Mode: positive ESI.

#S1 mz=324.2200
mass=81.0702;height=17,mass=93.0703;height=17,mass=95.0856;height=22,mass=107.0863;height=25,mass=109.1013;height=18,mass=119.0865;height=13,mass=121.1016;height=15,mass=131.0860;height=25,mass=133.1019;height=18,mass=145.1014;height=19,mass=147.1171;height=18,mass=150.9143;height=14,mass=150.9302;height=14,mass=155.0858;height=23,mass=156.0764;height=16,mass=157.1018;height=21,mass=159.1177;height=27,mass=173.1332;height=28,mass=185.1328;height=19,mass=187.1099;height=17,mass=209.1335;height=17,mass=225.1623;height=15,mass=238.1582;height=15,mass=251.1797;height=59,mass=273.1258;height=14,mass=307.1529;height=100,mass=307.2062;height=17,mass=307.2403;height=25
Small ions: 173.1332 C13H17+, 159.1177 C12H15+, 147.1171 C11H15+, 145.1014 C11H13+, 133.1019 C10H13+, 131.0860 C10H11+, 121.1016 C9H13+, 119.0865 C9H11+, 109.1013 C8H13+, 107.0863 C8H11+, 95.0856 C7H11+, 93.0703 C7H9+, 81.0702 C6H9+. Formula: undetermined. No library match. It comes off at 4.3 min.

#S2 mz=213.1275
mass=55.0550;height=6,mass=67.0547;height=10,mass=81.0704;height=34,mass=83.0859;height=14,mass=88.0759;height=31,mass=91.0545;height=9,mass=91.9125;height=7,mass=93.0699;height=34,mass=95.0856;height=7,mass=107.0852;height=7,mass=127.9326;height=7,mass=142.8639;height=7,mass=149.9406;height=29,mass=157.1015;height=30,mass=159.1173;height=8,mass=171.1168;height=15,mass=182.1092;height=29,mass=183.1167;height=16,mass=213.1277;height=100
Ion formula probably C15H17O+. It comes off at 4.4 min.
Peak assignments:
  m/z 213.1277 precursor
  m/z 183.1167 C14H15+ (CH2O lost)
  m/z 182.1092 C14H14+•
  m/z 171.1168 C13H15+ (C2H2O lost)
  m/z 159.1173 C12H15+ (C3H2O lost)
  m/z 157.1015 C12H13+ (C3H4O lost)
  m/z 107.0852 C8H11+
  m/z 95.0856 C7H11+
  m/z 93.0699 C7H9+
  m/z 91.0545 C7H7+
  m/z 83.0859 C6H11+
  m/z 81.0704 C6H9+
  m/z 67.0547 C5H7+
  m/z 55.0550 C4H7+

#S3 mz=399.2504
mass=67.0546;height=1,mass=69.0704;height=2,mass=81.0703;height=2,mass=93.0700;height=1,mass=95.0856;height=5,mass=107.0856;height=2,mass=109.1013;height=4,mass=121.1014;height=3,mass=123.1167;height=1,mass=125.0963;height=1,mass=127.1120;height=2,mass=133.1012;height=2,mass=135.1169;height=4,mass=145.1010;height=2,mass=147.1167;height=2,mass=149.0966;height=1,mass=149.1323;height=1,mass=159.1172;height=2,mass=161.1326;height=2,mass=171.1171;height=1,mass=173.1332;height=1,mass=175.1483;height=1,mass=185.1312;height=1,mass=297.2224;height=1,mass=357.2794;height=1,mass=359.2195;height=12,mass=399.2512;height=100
Ion formula probably C23H36NaO4+. It comes off at 5.1 min.
Peak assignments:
  m/z 399.2512 precursor
  m/z 359.2195 C20H32NaO4+ (C3H4 lost)
  m/z 297.2224 C21H29O+
  m/z 175.1483 C13H19+
  m/z 173.1332 C13H17+
  m/z 171.1171 C13H15+
  m/z 161.1326 C12H17+
  m/z 159.1172 C12H15+
  m/z 149.1323 C11H17+
  m/z 149.0966 C10H13O+
  m/z 147.1167 C11H15+
  m/z 145.1010 C11H13+
  m/z 135.1169 C10H15+
  m/z 133.1012 C10H13+
  m/z 127.1120 C8H15O+
  m/z 125.0963 C8H13O+
  m/z 123.1167 C9H15+
  m/z 121.1014 C9H13+
  m/z 109.1013 C8H13+
  m/z 107.0856 C8H11+
  m/z 95.0856 C7H11+
  m/z 93.0700 C7H9+
  m/z 81.0703 C6H9+
  m/z 69.0704 C5H9+
  m/z 67.0546 C5H7+

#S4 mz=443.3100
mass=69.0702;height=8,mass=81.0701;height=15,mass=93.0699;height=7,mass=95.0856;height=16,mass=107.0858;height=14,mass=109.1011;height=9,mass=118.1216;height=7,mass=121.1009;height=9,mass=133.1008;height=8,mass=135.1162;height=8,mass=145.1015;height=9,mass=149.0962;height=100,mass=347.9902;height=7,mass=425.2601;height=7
Small ions: 149.0962 C10H13O+, 145.1015 C11H13+, 133.1008 C10H13+, 121.1009 C9H13+, 109.1011 C8H13+, 107.0858 C8H11+, 95.0856 C7H11+, 93.0699 C7H9+, 81.0701 C6H9+, 69.0702 C5H9+. Formula candidates: C23H43N2O6+ (78% of fragment height). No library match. It comes off at 5.2 min.

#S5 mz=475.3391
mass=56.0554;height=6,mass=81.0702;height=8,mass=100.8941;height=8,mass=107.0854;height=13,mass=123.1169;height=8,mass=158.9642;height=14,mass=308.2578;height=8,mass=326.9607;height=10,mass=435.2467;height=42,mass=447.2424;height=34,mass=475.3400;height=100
Small ions: 123.1169 C9H15+, 107.0854 C8H11+, 81.0702 C6H9+. Formula: undetermined. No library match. It comes off at 5.3 min.

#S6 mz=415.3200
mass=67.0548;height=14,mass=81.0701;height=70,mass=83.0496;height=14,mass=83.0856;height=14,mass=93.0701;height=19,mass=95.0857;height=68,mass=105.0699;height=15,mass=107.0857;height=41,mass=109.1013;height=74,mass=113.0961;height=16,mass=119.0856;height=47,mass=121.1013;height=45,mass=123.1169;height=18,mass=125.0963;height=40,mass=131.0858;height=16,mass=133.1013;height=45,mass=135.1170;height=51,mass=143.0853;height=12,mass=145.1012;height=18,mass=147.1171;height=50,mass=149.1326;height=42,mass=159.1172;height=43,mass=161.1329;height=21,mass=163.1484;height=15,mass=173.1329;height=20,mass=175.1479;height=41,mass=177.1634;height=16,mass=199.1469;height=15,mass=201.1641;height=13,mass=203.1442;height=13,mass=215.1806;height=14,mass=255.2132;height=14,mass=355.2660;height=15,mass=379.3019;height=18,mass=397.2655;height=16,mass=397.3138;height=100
The ion is C27H43O3+. It comes off at 5.3 min.
Peak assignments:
  m/z 215.1806 C16H23+
  m/z 203.1442 C14H19O+
  m/z 201.1641 C15H21+
  m/z 177.1634 C13H21+
  m/z 175.1479 C13H19+
  m/z 173.1329 C13H17+
  m/z 163.1484 C12H19+
  m/z 161.1329 C12H17+
  m/z 159.1172 C12H15+
  m/z 149.1326 C11H17+
  m/z 147.1171 C11H15+
  m/z 145.1012 C11H13+
  m/z 143.0853 C11H11+
  m/z 135.1170 C10H15+
  m/z 133.1013 C10H13+
  m/z 131.0858 C10H11+
  m/z 125.0963 C8H13O+
  m/z 123.1169 C9H15+
  m/z 121.1013 C9H13+
  m/z 119.0856 C9H11+
  m/z 113.0961 C7H13O+
  m/z 109.1013 C8H13+
  m/z 107.0857 C8H11+
  m/z 105.0699 C8H9+
  m/z 95.0857 C7H11+
  m/z 93.0701 C7H9+
  m/z 83.0856 C6H11+
  m/z 83.0496 C5H7O+
  m/z 81.0701 C6H9+
  m/z 67.0548 C5H7+

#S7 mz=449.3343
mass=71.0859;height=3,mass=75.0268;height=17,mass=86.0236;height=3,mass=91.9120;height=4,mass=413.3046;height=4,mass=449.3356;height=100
Small ions: 86.0236 C3H4NO2+, 71.0859 C5H11+. Formula: undetermined. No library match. It comes off at 6.7 min.

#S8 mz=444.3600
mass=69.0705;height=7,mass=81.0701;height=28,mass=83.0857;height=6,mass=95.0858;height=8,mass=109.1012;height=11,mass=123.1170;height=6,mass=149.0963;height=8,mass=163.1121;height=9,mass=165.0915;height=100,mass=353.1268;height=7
Small ions: 163.1121 C11H15O+, 149.0963 C10H13O+, 123.1170 C9H15+, 109.1012 C8H13+, 95.0858 C7H11+, 83.0857 C6H11+, 81.0701 C6H9+, 69.0705 C5H9+. Formula candidates: C25H51NO3P+ (93% of fragment height); C27H46N3O2+ (93% of fragment height). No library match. It comes off at 7.1 min.

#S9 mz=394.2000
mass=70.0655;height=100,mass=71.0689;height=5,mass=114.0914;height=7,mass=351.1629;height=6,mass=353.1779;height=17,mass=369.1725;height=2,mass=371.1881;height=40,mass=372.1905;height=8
Small ions: 114.0914 C6H12NO+, 70.0655 C4H8N+. Formula: undetermined. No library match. It comes off at 7.2 min.

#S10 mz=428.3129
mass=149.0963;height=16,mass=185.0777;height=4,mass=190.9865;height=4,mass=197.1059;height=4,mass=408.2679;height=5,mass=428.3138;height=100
The ion is C25H43NNaO3+. Another ion of the same compound would help confirm this. It comes off at 7.3 min.

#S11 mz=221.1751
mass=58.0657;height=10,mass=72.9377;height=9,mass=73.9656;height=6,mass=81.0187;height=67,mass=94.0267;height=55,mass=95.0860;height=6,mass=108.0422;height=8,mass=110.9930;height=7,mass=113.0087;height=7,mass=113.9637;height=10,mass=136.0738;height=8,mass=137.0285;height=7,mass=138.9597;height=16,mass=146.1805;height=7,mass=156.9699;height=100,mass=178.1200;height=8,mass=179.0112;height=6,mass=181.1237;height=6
Small ions: 58.0657 C3H8N+. Formula: undetermined. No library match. It comes off at 8.2 min.

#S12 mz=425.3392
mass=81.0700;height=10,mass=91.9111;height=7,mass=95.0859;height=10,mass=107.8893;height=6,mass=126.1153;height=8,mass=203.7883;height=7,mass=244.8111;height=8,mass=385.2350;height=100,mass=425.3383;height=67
Ion formula probably C27H46NaO2+. Some main peaks are unassigned, so the spectrum may be mixed. It comes off at 8.7 min.

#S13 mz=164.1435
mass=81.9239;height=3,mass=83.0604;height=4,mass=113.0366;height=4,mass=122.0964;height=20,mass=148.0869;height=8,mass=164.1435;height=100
Ion C11H18N+, likely [M+H]+ of C11H17N; structure open. It comes off at 9.5 min.
Peak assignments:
  m/z 164.1435 precursor
  m/z 122.0964 C8H12N+ (C3H6 lost)

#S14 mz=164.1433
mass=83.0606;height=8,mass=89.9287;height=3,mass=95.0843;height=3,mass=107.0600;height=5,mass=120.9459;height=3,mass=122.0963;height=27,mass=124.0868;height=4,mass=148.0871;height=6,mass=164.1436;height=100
Ion C11H18N+, likely [M+H]+ of C11H17N; structure open. It comes off at 10.1 min.

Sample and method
Species: Rattus norvegicus
MS platform: Q Exactive
Preparation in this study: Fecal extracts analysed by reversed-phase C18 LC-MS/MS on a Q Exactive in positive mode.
Treatment: control diet
Material: feces
Setting: chronic disruption of rhythms
Study: ONR Primary - Rat - fecal
